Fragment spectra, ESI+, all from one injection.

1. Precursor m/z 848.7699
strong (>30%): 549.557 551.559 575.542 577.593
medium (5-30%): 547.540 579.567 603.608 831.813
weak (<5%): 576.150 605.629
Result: Best ion formula, uncertain: C53H102NO6+. Observed at 68.2 min.

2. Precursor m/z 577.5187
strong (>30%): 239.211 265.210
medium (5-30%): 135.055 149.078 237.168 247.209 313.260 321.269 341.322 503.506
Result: Best ion formula, uncertain: C37H69O4+. This scan alone may not settle the call. Some main peaks are unassigned, so the spectrum may be mixed. Observed at 68.3 min.

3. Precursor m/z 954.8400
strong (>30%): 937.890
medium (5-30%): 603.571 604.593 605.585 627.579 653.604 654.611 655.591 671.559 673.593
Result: Best ion formula, uncertain: C61H110NO6+. The selected precursor is its M+2 isotope peak. Observed at 68.3 min.

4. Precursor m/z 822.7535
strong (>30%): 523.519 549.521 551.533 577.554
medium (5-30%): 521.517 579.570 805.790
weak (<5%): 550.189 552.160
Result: Ion formula C51H100NO6+; adduct and structure open. This scan alone may not settle the call. Observed at 68.3 min.

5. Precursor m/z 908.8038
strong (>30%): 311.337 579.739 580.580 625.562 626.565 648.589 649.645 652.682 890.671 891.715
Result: Best ion formula, uncertain: C59H106NO5+. This scan alone may not settle the call. Observed at 68.3 min.

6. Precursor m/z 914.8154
strong (>30%): 601.594 [C41H77O2+] 615.609 [C42H79O2+] 617.617 897.890
medium (5-30%): 589.609 591.595 603.605 [C41H79O2+] 627.594 629.608 [C39H81O5+] 879.867
Result: Ion formula C58H108NO6+; adduct and structure open. Likely class: Glycerolipids. Observed at 68.3 min.

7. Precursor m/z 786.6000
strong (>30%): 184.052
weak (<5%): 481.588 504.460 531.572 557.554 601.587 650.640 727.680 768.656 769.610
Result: Best ion formula, uncertain: C44H85NO8P+. Likely class: Glycerophospholipids. Observed at 68.5 min.

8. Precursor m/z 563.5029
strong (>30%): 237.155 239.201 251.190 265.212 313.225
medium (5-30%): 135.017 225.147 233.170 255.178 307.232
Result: Ion formula C36H67O4+; adduct and structure open. This scan alone may not settle the call. Some main peaks are unassigned, so the spectrum may be mixed. Observed at 68.5 min.

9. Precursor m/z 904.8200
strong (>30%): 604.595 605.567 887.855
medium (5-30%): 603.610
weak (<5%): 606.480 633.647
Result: Best ion formula, uncertain: C57H108NO6+. The selected precursor is its M+2 isotope peak. Observed at 68.6 min.

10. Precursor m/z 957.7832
strong (>30%): 627.573 [C42H75O3+] 647.564 673.572 [C41H78NaO5+] 675.577
medium (5-30%): 599.536 [C38H72NaO3+] 605.640 625.645 651.637 653.606 [C41H81O5+] 701.611
Result: Best ion formula, uncertain: C61H106NaO6+. This scan alone may not settle the call. Observed at 68.6 min.

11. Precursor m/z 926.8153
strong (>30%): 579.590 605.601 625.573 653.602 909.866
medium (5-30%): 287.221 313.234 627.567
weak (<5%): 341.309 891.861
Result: Best ion formula, uncertain: C59H108NO6+. Observed at 68.9 min.

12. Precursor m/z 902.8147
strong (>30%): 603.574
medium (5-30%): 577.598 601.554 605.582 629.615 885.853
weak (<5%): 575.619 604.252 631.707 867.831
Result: Ion formula C57H108NO6+; adduct and structure open. This scan alone may not settle the call. Observed at 69.0 min.

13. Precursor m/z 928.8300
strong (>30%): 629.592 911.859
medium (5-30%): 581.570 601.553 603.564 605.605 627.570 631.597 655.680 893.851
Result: Best ion formula, uncertain: C59H110NO6+. This scan alone may not settle the call. Observed at 69.0 min.

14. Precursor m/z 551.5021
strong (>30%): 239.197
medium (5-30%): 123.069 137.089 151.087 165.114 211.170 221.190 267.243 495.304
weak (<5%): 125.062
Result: Ion formula C35H67O4+; adduct and structure open. This scan alone may not settle the call. Observed at 69.0 min.

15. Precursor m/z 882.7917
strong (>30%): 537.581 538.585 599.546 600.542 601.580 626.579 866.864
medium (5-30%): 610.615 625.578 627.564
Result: Best ion formula, uncertain: C57H104NO5+. This scan alone may not settle the call. Observed at 69.1 min.

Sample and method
Organism: Homo sapiens
MS platform: LTQ Orbitrap Velos
Preparation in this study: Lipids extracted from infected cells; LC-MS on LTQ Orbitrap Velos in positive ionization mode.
Sample: strain: 2B4; method: lipidomics, positive ionization, LTQ Orbitrap Velos; time: 24 h post-infection; material: cells; dose: MOI 5; treatment: icSARS-CoV delta ORF6 mutant infection
Data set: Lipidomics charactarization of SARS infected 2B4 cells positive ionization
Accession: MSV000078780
